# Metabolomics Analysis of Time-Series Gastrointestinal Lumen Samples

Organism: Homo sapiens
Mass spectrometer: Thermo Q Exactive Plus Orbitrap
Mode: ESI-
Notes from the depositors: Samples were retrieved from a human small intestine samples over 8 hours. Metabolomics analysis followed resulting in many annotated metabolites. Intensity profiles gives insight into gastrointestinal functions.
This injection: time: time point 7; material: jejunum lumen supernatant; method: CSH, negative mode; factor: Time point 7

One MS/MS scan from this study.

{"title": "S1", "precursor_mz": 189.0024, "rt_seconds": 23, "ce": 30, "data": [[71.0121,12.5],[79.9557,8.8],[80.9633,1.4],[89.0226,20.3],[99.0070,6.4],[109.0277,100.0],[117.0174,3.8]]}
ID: The ion is C5H2N4NaO3-. This ion alone may not settle the call. Some main peaks are unassigned, so the spectrum may be mixed.
